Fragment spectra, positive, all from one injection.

Scan(Title="F1", PrecursorMz=548.5040, Z="1+", MZ=[107.0492, 121.0649, 149.0601, 163.1121, 167.0707, 205.1227, 219.1753], relInt=[100, 3, 63, 14, 7, 4, 4], ann=["C7H7O+", "", "C9H9O2+", "C11H15O+", "C9H11O3+", "C13H17O2+", ""])
Interpretation: Likely Irganox 1076, CCCCCCCCCCCCCCCCCCOC(=O)CCc1cc(C(C)(C)C)c(O)c(C(C)(C)C)c1 or a close isomer (C35H62O3, [M+NH4]+). Class: Fatty Acyls. Confidence 0.82. RT 23.2 min.
Chance of each structure for C35H62O3 [M+NH4]+: Irganox 1076, CCCCCCCCCCCCCCCCCCOC(=O)CCc1cc(C(C)(C)C)c(O)c(C(C)(C)C)c1 0.82; not listed 0.18

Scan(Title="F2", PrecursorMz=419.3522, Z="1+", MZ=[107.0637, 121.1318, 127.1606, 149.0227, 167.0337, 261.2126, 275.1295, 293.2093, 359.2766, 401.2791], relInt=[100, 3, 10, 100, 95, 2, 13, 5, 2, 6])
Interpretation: Ion formula probably C27H47O3+. A better scan would help confirm this. Some main peaks are unassigned, so the spectrum may be mixed. RT 23.3 min.

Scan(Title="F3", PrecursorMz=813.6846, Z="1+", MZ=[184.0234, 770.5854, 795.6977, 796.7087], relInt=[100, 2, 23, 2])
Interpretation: Ion formula probably C47H94N2O6P+. A better scan would help confirm this. RT 23.3 min.

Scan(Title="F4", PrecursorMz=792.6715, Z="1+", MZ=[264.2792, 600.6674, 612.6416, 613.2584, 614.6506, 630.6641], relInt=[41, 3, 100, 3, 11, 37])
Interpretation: Ion formula probably C48H90NO7+. A better scan would help confirm this. RT 23.3 min.

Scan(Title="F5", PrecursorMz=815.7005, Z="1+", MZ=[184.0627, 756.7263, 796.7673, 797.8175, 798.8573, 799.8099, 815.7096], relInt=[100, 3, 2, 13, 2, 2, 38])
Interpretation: Ion formula probably C47H96N2O6P+. RT 23.4 min.

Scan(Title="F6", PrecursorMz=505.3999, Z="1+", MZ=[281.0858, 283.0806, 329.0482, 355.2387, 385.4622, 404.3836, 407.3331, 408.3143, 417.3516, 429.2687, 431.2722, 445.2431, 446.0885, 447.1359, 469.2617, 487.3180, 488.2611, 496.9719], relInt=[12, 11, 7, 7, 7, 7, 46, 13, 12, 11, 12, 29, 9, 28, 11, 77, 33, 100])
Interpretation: Ion formula probably C30H53N2O4+. A better scan would help confirm this. RT 23.4 min.

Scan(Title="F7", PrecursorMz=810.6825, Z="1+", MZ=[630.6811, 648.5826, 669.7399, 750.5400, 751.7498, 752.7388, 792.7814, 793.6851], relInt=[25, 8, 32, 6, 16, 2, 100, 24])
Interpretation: Ion formula probably C48H92NO8+. Some main peaks are unassigned, so the spectrum may be mixed. RT 23.5 min.

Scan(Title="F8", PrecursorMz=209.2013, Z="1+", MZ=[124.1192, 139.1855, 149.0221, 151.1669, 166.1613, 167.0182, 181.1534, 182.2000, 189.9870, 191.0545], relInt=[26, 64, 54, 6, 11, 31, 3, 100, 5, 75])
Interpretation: Ion formula C13H25N2+; adduct and structure open. A better scan would help confirm this. RT 23.6 min.

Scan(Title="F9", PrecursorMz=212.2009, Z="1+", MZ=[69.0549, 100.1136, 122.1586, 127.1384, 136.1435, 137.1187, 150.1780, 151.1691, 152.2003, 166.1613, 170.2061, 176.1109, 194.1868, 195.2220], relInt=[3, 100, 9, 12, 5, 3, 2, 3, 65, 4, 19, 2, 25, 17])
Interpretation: Ion formula probably C13H26NO+. A better scan would help confirm this. RT 23.7 min.

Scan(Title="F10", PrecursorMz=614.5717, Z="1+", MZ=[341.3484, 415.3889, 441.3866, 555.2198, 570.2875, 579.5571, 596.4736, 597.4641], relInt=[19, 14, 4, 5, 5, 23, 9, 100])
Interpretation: Ion formula probably C37H76NO5+. A better scan would help confirm this. RT 24.1 min.

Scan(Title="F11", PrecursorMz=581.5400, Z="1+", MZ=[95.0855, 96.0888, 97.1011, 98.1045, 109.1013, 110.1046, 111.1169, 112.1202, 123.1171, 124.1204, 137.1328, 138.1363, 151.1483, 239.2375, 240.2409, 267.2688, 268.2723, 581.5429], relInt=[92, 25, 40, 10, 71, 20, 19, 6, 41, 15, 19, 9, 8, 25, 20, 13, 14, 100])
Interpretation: By mass alone: 151.1483 C11H19+, 137.1328 C10H17+, 123.1171 C9H15+, 111.1169 C8H15+, 109.1013 C8H13+, 97.1011 C7H13+, 95.0855 C7H11+. Ranked ion formulas (unconfirmed): C39H69N2O+ 0.08. RT 24.1 min.

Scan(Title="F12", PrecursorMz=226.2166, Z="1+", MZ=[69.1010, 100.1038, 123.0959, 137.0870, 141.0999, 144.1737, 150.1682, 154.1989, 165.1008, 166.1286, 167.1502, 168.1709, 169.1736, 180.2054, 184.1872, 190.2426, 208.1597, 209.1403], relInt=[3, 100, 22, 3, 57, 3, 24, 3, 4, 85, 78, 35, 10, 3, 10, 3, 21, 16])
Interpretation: Ion formula probably C14H28NO+. A better scan would help confirm this. RT 24.1 min.

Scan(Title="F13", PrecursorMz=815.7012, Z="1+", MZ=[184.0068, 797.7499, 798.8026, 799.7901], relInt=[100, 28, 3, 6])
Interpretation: Ion formula probably C47H96N2O6P+. A better scan would help confirm this. RT 24.2 min.

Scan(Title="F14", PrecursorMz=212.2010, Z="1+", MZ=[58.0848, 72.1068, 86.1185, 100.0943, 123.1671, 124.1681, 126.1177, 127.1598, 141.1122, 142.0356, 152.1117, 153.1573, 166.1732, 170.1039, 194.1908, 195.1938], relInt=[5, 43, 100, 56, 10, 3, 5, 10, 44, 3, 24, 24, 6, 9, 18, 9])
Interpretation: Ion formula probably C13H26NO+. Some main peaks are unassigned, so the spectrum may be mixed. RT 24.5 min.

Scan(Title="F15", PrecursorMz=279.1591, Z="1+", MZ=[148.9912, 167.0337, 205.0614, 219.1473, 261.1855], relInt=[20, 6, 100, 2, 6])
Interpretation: Ion formula C16H23O4+; adduct and structure open. A better scan would help confirm this. Some main peaks are unassigned, so the spectrum may be mixed. RT 24.5 min.

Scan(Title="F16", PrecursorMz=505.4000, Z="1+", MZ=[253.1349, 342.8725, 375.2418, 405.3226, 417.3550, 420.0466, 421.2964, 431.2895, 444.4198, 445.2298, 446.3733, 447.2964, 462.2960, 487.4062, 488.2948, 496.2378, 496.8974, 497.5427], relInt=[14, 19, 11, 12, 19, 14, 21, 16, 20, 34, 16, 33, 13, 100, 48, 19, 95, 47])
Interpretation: Ion formula probably C30H53N2O4+. A better scan would help confirm this. RT 24.8 min.

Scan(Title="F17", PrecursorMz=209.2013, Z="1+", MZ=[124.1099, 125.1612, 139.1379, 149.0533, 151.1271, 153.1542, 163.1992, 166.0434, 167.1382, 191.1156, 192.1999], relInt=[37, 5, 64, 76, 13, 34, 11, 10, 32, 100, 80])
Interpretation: Ion formula probably C13H25N2+. A better scan would help confirm this. RT 24.8 min.

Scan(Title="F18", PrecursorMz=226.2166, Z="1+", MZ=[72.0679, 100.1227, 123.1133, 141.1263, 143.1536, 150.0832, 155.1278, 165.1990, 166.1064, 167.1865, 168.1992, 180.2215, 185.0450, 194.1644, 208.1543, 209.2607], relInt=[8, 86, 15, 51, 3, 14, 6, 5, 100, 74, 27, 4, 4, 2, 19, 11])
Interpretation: Ion formula probably C14H28NO+. A better scan would help confirm this. RT 24.8 min.

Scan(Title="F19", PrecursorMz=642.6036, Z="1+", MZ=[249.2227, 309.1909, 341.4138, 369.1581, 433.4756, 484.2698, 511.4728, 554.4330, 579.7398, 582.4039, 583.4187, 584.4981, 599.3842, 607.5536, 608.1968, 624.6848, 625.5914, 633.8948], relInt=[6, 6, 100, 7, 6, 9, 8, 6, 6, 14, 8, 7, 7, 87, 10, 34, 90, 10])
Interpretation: Ion formula probably C39H80NO5+. RT 24.9 min.

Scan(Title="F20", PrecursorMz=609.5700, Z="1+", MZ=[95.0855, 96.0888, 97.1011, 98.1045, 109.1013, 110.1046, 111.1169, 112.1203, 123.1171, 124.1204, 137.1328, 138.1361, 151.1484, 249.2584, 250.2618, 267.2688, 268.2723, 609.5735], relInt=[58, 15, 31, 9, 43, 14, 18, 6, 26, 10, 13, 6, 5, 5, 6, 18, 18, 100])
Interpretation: By mass alone: 151.1484 C11H19+, 137.1328 C10H17+, 123.1171 C9H15+, 111.1169 C8H15+, 109.1013 C8H13+, 97.1011 C7H13+, 95.0855 C7H11+. RT 24.9 min.

Scan(Title="F21", PrecursorMz=279.1588, Z="1+", MZ=[149.0236, 279.1565], relInt=[100, 6], ann=["C8H5O3+ (C8H18O lost)", "precursor"])
Interpretation: Likely formula C16H22O4 ([M+H]+, ion C16H23O4+). Class: Benzene and substituted derivatives. Confidence 0.89. RT 24.9 min.
Chance of each structure for C16H22O4 [M+H]+: Diisobutyl phthalate, CC(C)COC(=O)c1ccccc1C(=O)OCC(C)C 0.21; Dibutyl phthalate, CCCCOC(=O)c1ccccc1C(=O)OCCCC 0.05; Octyl hydrogen phthalate, CCCCCCCCOC(=O)c1ccccc1C(=O)O 0.05; not listed 0.69

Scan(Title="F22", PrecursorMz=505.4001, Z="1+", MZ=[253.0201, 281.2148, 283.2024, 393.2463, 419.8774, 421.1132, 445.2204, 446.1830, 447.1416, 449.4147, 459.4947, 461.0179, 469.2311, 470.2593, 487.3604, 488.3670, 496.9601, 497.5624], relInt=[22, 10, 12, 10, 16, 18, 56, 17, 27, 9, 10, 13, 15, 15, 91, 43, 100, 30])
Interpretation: Ion formula probably C30H53N2O4+. A better scan would help confirm this. RT 25.2 min.

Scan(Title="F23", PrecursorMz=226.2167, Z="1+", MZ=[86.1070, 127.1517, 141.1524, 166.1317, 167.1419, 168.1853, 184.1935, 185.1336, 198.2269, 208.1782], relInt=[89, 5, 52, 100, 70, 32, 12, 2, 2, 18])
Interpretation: Ion formula probably C14H28NO+. A better scan would help confirm this. RT 25.2 min.

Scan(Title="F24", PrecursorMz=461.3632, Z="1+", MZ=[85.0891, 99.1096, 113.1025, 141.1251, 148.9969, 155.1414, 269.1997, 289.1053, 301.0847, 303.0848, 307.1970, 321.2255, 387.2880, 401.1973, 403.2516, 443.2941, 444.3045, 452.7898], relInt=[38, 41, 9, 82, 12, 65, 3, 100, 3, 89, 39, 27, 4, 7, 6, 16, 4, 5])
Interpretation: Ion formula C29H49O4+; adduct and structure open. A better scan would help confirm this. Some main peaks are unassigned, so the spectrum may be mixed. RT 25.3 min.

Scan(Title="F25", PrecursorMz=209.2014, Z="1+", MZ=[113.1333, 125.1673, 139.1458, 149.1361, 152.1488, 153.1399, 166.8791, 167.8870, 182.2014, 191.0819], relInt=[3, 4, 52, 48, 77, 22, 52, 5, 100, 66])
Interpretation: Ion formula C13H25N2+; adduct and structure open. A better scan would help confirm this. RT 25.3 min.

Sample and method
Mass spectrometer: LTQ Velos ETD
Sample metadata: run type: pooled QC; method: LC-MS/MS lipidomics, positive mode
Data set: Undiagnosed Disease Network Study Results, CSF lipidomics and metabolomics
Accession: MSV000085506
